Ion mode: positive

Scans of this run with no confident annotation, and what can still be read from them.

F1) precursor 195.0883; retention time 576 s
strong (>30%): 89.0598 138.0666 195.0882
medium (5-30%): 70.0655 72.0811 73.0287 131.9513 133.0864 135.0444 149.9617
By mass alone: 138.0666 C6H8N3O+, 133.0864 C6H13O3+, 89.0598 C4H9O2+, 73.0287 C3H5O2+, 72.0811 C4H10N+, 70.0655 C4H8N+. Candidate ion formulas, none certain: C8H11N4O2+ (score 0.29, explains 52%).

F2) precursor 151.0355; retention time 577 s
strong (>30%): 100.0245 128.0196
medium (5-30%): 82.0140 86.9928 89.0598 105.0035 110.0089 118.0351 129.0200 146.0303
Likely magnesium adduct ion: MgC5H7N2O2+.

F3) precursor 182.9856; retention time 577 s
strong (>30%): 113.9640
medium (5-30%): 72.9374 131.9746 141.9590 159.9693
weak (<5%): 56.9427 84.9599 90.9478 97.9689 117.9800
Reads as inorganic or metal-containing ion.

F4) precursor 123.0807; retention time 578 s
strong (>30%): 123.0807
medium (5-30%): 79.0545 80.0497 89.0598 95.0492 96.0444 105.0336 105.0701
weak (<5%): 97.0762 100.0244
C8H11O+; most likely C8H10O as [M+H]+. No structure assigned.

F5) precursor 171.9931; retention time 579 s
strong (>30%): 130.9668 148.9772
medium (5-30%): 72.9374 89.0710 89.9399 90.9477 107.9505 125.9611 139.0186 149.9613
Reads as inorganic or metal-containing ion.

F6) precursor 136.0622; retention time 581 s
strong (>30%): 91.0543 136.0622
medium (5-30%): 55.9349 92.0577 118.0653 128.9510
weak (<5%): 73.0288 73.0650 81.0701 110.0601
Tentative composition C5H6N5+.

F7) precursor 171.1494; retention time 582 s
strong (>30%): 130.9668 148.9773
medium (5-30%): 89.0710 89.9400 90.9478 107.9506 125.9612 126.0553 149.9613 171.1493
Tentative composition C9H19N2O+. Some main peaks are unassigned, so the spectrum may be mixed.

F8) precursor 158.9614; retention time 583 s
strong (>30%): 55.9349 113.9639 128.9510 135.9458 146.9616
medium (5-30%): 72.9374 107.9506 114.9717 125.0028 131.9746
Reads as inorganic or metal-containing ion.

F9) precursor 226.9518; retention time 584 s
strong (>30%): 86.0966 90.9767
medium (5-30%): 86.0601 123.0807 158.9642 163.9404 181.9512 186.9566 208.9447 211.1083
Likely salt cluster ion: C3HO4F3Na3+.

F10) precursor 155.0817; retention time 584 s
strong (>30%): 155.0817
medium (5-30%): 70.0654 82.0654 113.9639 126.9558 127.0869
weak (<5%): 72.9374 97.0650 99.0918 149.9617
[M+H]+ of C7H10N2O2; a weak lead is Cyclo-prolylglycine, O=C1NCC(=O)N2CCCC12 or something close to it.
Structure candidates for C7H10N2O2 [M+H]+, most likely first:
- Cyclo-prolylglycine, O=C1NCC(=O)N2CCCC12 (0.58)
- 6,7,8,8a-tetrahydro-4H-pyrrolo[1,2-a]pyrazine-1,3-dione, O=C1CN2CCCC2C(=O)N1 (0.04)
- something else (0.38)
Peak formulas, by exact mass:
- m/z 70.0654 C4H8N+ loss of C3H3NO2
- m/z 82.0654 C5H8N+ loss of C2H3NO2
- m/z 97.0650 C6H9O+ loss of CH2N2O
- m/z 99.0918 C5H11N2+ loss of C2O2
- m/z 127.0869 C6H11N2O+ loss of CO
- m/z 155.0817 C7H11N2O2+ precursor

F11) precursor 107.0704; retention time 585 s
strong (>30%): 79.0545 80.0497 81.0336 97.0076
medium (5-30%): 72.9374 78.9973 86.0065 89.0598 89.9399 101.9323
C4H11O3+; most likely C4H10O3 as [M+H]+. No structure assigned. Some main peaks are unassigned, so the spectrum may be mixed.

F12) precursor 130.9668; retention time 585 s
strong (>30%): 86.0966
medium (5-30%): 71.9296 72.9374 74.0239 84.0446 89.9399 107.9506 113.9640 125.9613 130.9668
Likely iron adduct ion: FeC2H5NO2+.

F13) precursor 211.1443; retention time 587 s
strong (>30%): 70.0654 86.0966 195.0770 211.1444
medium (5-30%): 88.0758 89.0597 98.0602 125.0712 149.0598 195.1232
C11H19N2O2+; most likely C11H18N2O2 as [M+H]+. No structure assigned.
Structure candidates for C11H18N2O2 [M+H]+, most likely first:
- Cyclo(proline-leucine), CC(C)CC1NC(=O)C2CCCN2C1=O (0.44)
- something else (0.56)
Peak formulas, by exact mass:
- m/z 70.0654 C4H8N+ loss of C7H11NO2
- m/z 86.0966 C5H12N+ loss of C6H7NO2
- m/z 88.0758 C4H10NO+ loss of C7H9NO
- m/z 98.0602 C5H8NO+ loss of C6H11NO
- m/z 125.0712 C6H9N2O+ loss of C5H10O
- m/z 211.1444 C11H19N2O2+ precursor

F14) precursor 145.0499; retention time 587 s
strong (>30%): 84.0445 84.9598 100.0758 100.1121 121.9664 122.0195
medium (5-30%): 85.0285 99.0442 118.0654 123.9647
Composition C6H9O4+; not identified further. Some main peaks are unassigned, so the spectrum may be mixed.

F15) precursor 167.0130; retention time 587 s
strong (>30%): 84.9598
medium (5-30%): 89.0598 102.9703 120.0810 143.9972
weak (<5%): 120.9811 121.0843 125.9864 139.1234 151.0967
Reads as inorganic or metal-containing ion.

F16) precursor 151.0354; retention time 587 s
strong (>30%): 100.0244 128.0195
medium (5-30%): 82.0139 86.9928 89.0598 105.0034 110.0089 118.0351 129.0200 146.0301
Likely magnesium adduct ion: MgC5H7N2O2+.

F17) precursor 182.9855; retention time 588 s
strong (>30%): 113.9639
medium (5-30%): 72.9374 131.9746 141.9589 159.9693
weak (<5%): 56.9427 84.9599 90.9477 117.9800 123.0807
Reads as inorganic or metal-containing ion.

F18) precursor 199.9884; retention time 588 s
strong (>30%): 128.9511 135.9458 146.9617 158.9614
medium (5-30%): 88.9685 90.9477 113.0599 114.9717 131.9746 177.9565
Reads as inorganic or metal-containing ion.

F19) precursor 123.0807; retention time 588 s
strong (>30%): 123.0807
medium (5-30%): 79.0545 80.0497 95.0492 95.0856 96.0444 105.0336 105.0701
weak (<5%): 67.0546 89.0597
C8H11O+; most likely C8H10O as [M+H]+. No structure assigned.

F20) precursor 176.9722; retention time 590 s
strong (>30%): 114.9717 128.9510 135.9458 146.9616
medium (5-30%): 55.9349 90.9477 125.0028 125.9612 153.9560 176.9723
Reads as inorganic or metal-containing ion.

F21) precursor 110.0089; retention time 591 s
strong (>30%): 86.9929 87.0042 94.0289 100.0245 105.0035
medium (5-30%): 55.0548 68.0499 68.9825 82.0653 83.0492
Likely magnesium adduct ion: MgC3H4NO2+.

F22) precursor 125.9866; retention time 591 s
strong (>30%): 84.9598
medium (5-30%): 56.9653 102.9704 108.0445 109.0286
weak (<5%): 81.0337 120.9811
Likely calcium adduct ion: CaC3H4NO2+.

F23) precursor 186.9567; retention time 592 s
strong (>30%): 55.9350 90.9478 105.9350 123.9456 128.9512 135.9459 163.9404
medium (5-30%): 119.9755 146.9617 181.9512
Reads as inorganic or metal-containing ion.

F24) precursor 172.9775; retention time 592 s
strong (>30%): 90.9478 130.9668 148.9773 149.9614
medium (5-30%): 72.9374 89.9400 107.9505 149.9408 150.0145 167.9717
Reads as inorganic or metal-containing ion.

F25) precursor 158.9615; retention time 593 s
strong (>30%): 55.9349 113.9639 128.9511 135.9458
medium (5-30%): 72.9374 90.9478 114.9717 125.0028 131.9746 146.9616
Reads as inorganic or metal-containing ion.

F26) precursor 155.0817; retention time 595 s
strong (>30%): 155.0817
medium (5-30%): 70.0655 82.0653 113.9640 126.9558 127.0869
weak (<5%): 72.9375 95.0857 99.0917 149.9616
[M+H]+ of C7H10N2O2; a weak lead is Cyclo-prolylglycine, O=C1NCC(=O)N2CCCC12 or something close to it.
Structure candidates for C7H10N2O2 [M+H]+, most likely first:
- Cyclo-prolylglycine, O=C1NCC(=O)N2CCCC12 (0.58)
- 6,7,8,8a-tetrahydro-4H-pyrrolo[1,2-a]pyrazine-1,3-dione, O=C1CN2CCCC2C(=O)N1 (0.04)
- something else (0.38)
Peak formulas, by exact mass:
- m/z 70.0655 C4H8N+ loss of C3H3NO2
- m/z 82.0653 C5H8N+ loss of C2H3NO2
- m/z 99.0917 C5H11N2+ loss of C2O2
- m/z 127.0869 C6H11N2O+ loss of CO
- m/z 155.0817 C7H11N2O2+ precursor

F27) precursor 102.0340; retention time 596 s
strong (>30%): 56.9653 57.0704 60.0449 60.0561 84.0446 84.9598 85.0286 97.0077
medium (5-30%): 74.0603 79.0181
No annotation.

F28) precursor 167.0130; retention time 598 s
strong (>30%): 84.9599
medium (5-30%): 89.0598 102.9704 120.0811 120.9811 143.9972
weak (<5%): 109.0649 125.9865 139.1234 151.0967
Reads as inorganic or metal-containing ion.

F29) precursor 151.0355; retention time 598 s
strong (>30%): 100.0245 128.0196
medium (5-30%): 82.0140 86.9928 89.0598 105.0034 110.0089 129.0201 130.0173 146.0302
Likely magnesium adduct ion: MgC5H7N2O2+.

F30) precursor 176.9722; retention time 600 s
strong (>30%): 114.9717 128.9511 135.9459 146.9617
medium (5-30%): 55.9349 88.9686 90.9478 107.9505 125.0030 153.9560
Reads as inorganic or metal-containing ion.
